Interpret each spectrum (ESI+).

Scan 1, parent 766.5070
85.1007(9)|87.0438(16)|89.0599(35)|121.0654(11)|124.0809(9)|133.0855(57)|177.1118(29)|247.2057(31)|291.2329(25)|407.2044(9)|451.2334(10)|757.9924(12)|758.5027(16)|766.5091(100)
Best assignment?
Fragments with one fitting formula: 133.0855 C6H13O3+, 89.0599 C4H9O2+, 87.0438 C4H7O2+, 85.1007 C6H13+. Often a marker: 133.0855 (polyethylene glycol unit), 89.0599 (polyethylene glycol unit); isomers are possible. No confident formula. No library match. RT 370 s.

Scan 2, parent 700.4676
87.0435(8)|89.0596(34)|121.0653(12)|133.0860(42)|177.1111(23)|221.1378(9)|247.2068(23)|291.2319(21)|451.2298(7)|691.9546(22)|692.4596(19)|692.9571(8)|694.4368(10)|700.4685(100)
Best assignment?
Fragments with one fitting formula: 133.0860 C6H13O3+, 89.0596 C4H9O2+, 87.0435 C4H7O2+. Often a marker: 133.0860 (polyethylene glycol unit), 89.0596 (polyethylene glycol unit); isomers are possible. No confident formula. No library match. RT 372 s.

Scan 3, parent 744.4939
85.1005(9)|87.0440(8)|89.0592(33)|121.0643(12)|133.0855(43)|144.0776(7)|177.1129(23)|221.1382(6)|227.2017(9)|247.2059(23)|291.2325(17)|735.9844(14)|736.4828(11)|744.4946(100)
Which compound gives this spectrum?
Fragments with one fitting formula: 133.0855 C6H13O3+, 121.0643 C8H9O+, 89.0592 C4H9O2+, 87.0440 C4H7O2+, 85.1005 C6H13+. Often a marker: 133.0855 (polyethylene glycol unit), 89.0592 (polyethylene glycol unit); isomers are possible. No confident formula. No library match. RT 373 s.

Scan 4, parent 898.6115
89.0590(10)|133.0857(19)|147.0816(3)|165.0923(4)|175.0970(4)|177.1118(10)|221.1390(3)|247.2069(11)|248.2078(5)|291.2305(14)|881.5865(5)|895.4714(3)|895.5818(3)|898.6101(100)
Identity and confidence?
Tentatively CCCCCCCCCc1ccc(OCCOCCOCCOCCOCCOCCOCCOCCOCCOCCOCCOCCOCCOCCOCCO)cc1 (C45H84O16, [M+NH4]+). This scan alone may not settle the call. RT 377 s.
Ranked candidates for C45H84O16 [M+NH4]+: CCCCCCCCCc1ccc(OCCOCCOCCOCCOCCOCCOCCOCCOCCOCCOCCOCCOCCOCCOCCO)cc1 (62%) | not listed (38%)
Peak assignments: 89.0590 = C4H9O2+ | 133.0857 = C6H13O3+ | 175.0970 = C8H15O4+ | 177.1118 = C8H17O4+ | 291.2305 = C19H31O2+ | 898.6101 = C45H88NO16+ (precursor)

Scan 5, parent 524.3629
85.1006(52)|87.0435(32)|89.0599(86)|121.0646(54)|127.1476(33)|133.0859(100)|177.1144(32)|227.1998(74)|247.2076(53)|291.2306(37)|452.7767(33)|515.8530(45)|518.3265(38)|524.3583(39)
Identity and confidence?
Fragments with one fitting formula: 133.0859 C6H13O3+, 127.1476 C9H19+, 121.0646 C8H9O+, 89.0599 C4H9O2+, 87.0435 C4H7O2+, 85.1006 C6H13+. Often a marker: 133.0859 (polyethylene glycol unit), 89.0599 (polyethylene glycol unit); isomers are possible. No confident formula. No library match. RT 377 s.

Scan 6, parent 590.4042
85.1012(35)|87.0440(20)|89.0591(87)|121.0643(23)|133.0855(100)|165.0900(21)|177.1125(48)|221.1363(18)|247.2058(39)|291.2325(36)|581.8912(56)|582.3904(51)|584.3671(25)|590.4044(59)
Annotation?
Best ion formula, uncertain: C34H56NO7+. This spectrum alone may not be enough to confirm it. RT 377 s.
Peak assignments: 85.1012 = C6H13+ | 87.0440 = C4H7O2+ | 121.0643 = C8H9O+ | 165.0900 = C10H13O2+ | 247.2058 = C17H27O+ | 590.4044 = C34H56NO7+ (precursor)

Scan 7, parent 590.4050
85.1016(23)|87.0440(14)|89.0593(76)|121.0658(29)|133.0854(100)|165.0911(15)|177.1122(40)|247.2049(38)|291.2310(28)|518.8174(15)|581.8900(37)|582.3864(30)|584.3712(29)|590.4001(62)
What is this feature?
Formula candidates: C34H56NO7+ 0.53. Under C34H56NO7+: assigned ions: 291.2310 C19H31O2+, 247.2049 C17H27O+, 165.0911 C10H13O2+, 87.0440 C4H7O2+, 85.1016 C6H13+. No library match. RT 374 s.

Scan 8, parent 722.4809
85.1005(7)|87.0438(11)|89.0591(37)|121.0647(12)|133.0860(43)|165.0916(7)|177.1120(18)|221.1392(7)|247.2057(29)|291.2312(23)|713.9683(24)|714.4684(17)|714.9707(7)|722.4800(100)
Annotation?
Fragments with one fitting formula: 133.0860 C6H13O3+, 121.0647 C8H9O+, 89.0591 C4H9O2+, 87.0438 C4H7O2+, 85.1005 C6H13+. Often a marker: 133.0860 (polyethylene glycol unit), 89.0591 (polyethylene glycol unit); isomers are possible. No confident formula. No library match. RT 372 s.

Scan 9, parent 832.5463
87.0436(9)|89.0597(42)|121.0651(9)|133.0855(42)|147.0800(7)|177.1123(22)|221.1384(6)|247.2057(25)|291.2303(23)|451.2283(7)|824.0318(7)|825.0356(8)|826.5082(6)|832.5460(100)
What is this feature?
Fragments with one fitting formula: 133.0855 C6H13O3+, 89.0597 C4H9O2+, 87.0436 C4H7O2+. Often a marker: 133.0855 (polyethylene glycol unit), 89.0597 (polyethylene glycol unit); isomers are possible. No confident formula. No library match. RT 369 s.

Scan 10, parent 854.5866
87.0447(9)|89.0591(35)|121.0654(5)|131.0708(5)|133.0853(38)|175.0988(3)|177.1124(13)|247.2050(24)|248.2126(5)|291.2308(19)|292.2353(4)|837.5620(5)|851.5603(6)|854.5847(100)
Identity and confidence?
[M+NH4]+ of C43H80O15; a weak lead is CCCCCCCCCc1ccc(OCCOCCOCCOCCOCCOCCOCCOCCOCCOCCOCCOCCOCCOCCO)cc1 or something close to it. RT 378 s.
Ranked candidates for C43H80O15 [M+NH4]+: CCCCCCCCCc1ccc(OCCOCCOCCOCCOCCOCCOCCOCCOCCOCCOCCOCCOCCOCCO)cc1 (41%) | CCCCCCC(C)(C)c1ccc(OCCOCCOCCOCCOCCOCCOCCOCCOCCOCCOCCOCCOCCOCCO)cc1 (19%) | not listed (40%)
Peak assignments: 87.0447 = C4H7O2+ | 89.0591 = C4H9O2+ | 121.0654 = C8H9O+ | 131.0708 = C6H11O3+ | 133.0853 = C6H13O3+ | 177.1124 = C8H17O4+ | 247.2050 = C17H27O+ | 248.2126 = C17H28O+• | 291.2308 = C19H31O2+ | 854.5847 = C43H84NO15+ (precursor)

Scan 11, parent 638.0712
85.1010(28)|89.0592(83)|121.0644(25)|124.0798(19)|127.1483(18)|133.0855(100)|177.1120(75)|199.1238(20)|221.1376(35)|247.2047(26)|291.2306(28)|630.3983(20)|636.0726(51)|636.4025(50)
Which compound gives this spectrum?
Fragments with one fitting formula: 133.0855 C6H13O3+, 127.1483 C9H19+, 121.0644 C8H9O+, 89.0592 C4H9O2+, 85.1010 C6H13+. Often a marker: 133.0855 (polyethylene glycol unit), 89.0592 (polyethylene glycol unit); isomers are possible. No confident formula. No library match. RT 367 s.

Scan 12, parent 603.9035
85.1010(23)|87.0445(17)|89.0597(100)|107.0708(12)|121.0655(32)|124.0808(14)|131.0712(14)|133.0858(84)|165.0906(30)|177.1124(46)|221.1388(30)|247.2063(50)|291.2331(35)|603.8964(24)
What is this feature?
Fragments with one fitting formula: 165.0906 C10H13O2+, 133.0858 C6H13O3+, 89.0597 C4H9O2+, 85.1010 C6H13+. Often a marker: 133.0858 (polyethylene glycol unit), 89.0597 (polyethylene glycol unit); isomers are possible. No confident formula. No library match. RT 375 s.

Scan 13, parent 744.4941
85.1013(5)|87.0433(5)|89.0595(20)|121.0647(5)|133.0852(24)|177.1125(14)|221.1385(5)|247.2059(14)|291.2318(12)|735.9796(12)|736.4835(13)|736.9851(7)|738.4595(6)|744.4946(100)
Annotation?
Fragments with one fitting formula: 133.0852 C6H13O3+, 121.0647 C8H9O+, 89.0595 C4H9O2+, 87.0433 C4H7O2+, 85.1013 C6H13+. Often a marker: 133.0852 (polyethylene glycol unit), 89.0595 (polyethylene glycol unit); isomers are possible. No confident formula. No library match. RT 371 s.

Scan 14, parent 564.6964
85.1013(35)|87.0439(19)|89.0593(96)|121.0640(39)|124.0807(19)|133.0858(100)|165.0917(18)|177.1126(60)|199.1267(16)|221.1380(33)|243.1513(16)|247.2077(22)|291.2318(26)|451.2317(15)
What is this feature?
Fragments with one fitting formula: 133.0858 C6H13O3+, 121.0640 C8H9O+, 89.0593 C4H9O2+, 87.0439 C4H7O2+, 85.1013 C6H13+. Often a marker: 133.0858 (polyethylene glycol unit), 89.0593 (polyethylene glycol unit); isomers are possible. No confident formula. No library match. RT 369 s.

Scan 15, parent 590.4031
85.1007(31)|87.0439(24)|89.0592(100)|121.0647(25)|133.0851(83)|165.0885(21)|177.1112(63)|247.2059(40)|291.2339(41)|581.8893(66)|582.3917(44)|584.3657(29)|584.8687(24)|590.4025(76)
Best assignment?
Fragments with one fitting formula: 133.0851 C6H13O3+, 121.0647 C8H9O+, 89.0592 C4H9O2+, 87.0439 C4H7O2+, 85.1007 C6H13+. Often a marker: 133.0851 (polyethylene glycol unit), 89.0592 (polyethylene glycol unit); isomers are possible. No confident formula. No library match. RT 375 s.

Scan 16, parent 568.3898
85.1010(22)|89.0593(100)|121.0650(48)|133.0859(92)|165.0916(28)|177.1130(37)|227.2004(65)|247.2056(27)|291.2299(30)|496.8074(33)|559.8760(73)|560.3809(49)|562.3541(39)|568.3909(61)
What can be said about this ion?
Fragments with one fitting formula: 133.0859 C6H13O3+, 121.0650 C8H9O+, 89.0593 C4H9O2+, 85.1010 C6H13+. Often a marker: 133.0859 (polyethylene glycol unit), 89.0593 (polyethylene glycol unit); isomers are possible. No confident formula. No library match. RT 375 s.

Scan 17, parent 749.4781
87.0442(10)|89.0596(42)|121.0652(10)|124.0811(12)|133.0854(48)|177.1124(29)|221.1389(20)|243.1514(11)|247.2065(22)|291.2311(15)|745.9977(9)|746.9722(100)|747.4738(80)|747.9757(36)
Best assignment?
Fragments with one fitting formula: 133.0854 C6H13O3+, 89.0596 C4H9O2+, 87.0442 C4H7O2+. Often a marker: 133.0854 (polyethylene glycol unit), 89.0596 (polyethylene glycol unit); isomers are possible. No confident formula. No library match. RT 371 s.

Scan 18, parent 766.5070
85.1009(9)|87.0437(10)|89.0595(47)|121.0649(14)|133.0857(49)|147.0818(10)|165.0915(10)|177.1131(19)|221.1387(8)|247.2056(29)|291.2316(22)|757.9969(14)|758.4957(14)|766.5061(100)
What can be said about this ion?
Fragments with one fitting formula: 133.0857 C6H13O3+, 121.0649 C8H9O+, 89.0595 C4H9O2+, 87.0437 C4H7O2+, 85.1009 C6H13+. Often a marker: 133.0857 (polyethylene glycol unit), 89.0595 (polyethylene glycol unit); isomers are possible. No confident formula. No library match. RT 371 s.

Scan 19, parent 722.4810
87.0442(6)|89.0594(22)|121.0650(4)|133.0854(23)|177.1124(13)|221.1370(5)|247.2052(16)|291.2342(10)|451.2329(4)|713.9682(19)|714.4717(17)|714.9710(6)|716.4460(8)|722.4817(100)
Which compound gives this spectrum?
Fragments with one fitting formula: 133.0854 C6H13O3+, 121.0650 C8H9O+, 89.0594 C4H9O2+, 87.0442 C4H7O2+. Often a marker: 133.0854 (polyethylene glycol unit), 89.0594 (polyethylene glycol unit); isomers are possible. No confident formula. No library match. RT 372 s.

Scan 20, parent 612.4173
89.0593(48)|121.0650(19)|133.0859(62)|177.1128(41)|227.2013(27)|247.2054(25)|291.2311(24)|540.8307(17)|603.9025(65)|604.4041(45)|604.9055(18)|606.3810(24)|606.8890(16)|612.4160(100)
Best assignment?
Fragments with one fitting formula: 133.0859 C6H13O3+, 121.0650 C8H9O+, 89.0593 C4H9O2+. Often a marker: 133.0859 (polyethylene glycol unit), 89.0593 (polyethylene glycol unit); isomers are possible. No confident formula. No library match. RT 374 s.

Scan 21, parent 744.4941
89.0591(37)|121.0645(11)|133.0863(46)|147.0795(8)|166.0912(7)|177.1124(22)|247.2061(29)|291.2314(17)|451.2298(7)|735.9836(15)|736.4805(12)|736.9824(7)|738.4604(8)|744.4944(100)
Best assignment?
Fragments with one fitting formula: 121.0645 C8H9O+, 89.0591 C4H9O2+. Often a marker: 89.0591 (polyethylene glycol unit); isomers are possible. No confident formula. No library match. RT 372 s.

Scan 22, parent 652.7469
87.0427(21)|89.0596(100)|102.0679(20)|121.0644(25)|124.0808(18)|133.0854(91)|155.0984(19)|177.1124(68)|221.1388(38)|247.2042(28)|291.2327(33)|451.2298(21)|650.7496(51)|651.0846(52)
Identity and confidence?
Fragments with one fitting formula: 133.0854 C6H13O3+, 121.0644 C8H9O+, 89.0596 C4H9O2+. Often a marker: 133.0854 (polyethylene glycol unit), 89.0596 (polyethylene glycol unit); isomers are possible. No confident formula. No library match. RT 367 s.

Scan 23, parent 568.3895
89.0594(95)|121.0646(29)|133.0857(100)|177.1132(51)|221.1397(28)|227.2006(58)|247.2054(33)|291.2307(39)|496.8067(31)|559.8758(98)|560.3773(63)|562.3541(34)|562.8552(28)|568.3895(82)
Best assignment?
Fragments with one fitting formula: 133.0857 C6H13O3+, 121.0646 C8H9O+, 89.0594 C4H9O2+. Often a marker: 133.0857 (polyethylene glycol unit), 89.0594 (polyethylene glycol unit); isomers are possible. No confident formula. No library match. RT 377 s.

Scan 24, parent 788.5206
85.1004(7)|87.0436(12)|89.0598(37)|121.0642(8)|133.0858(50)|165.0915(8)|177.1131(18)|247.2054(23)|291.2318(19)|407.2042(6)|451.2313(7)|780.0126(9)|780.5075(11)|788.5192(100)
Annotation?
Fragments with one fitting formula: 133.0858 C6H13O3+, 121.0642 C8H9O+, 89.0598 C4H9O2+, 87.0436 C4H7O2+. Often a marker: 133.0858 (polyethylene glycol unit), 89.0598 (polyethylene glycol unit); isomers are possible. No confident formula. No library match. RT 370 s.

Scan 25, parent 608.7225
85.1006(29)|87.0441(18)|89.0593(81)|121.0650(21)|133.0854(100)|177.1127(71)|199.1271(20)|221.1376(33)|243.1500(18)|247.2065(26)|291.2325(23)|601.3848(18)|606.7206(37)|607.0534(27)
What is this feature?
Fragments with one fitting formula: 133.0854 C6H13O3+, 121.0650 C8H9O+, 89.0593 C4H9O2+, 87.0441 C4H7O2+, 85.1006 C6H13+. Often a marker: 133.0854 (polyethylene glycol unit), 89.0593 (polyethylene glycol unit); isomers are possible. No confident formula. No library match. RT 368 s.

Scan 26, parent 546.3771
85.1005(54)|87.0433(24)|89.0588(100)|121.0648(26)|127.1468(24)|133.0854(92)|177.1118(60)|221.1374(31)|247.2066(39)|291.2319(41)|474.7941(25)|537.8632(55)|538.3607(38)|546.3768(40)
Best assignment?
Best ion formula, uncertain: C26H57ClNO8+. This spectrum alone may not be enough to confirm it. RT 377 s.
Ranked candidates for C26H53ClO8 [M+NH4]+: CCCCCCCCCCOCCOCCOCCOCCOCCOCCOCCOCCCl (27%) | not listed (73%)
Peak assignments: 85.1005 = C6H13+ | 87.0433 = C4H7O2+ | 89.0588 = C4H9O2+ | 121.0648 = C8H9O+ | 133.0854 = C6H13O3+ | 177.1118 = C8H17O4+ | 221.1374 = C10H21O5+ | 291.2319 = C19H31O2+ | 546.3768 = C26H57ClNO8+ (precursor)

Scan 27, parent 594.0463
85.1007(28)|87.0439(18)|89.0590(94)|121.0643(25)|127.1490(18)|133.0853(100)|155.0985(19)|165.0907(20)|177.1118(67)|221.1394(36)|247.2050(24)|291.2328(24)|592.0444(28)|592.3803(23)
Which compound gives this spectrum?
Fragments with one fitting formula: 165.0907 C10H13O2+, 133.0853 C6H13O3+, 121.0643 C8H9O+, 89.0590 C4H9O2+, 87.0439 C4H7O2+, 85.1007 C6H13+. Often a marker: 133.0853 (polyethylene glycol unit), 89.0590 (polyethylene glycol unit); isomers are possible. No confident formula. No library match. RT 369 s.

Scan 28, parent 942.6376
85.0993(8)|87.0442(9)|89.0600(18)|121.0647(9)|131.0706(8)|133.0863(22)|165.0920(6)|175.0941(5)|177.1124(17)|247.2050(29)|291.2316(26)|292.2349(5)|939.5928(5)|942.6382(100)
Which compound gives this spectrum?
Fragments with one fitting formula: 121.0647 C8H9O+, 89.0600 C4H9O2+, 87.0442 C4H7O2+. Often a marker: 89.0600 (polyethylene glycol unit); isomers are possible. No confident formula. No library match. RT 378 s.

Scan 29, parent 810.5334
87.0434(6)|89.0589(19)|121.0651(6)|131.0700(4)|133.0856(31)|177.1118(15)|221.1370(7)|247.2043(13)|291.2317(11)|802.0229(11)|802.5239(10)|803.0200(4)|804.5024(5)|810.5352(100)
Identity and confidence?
Fragments with one fitting formula: 133.0856 C6H13O3+, 131.0700 C6H11O3+, 87.0434 C4H7O2+. Often a marker: 133.0856 (polyethylene glycol unit); isomers are possible. No confident formula. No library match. RT 370 s.

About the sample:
Organism: Homo sapiens
Instrument: maXis
Study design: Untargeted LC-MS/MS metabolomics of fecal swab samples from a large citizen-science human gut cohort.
Material: feces
Extract: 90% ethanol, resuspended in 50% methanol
Study: AmericanGut3K dataset
Keywords: Fecal
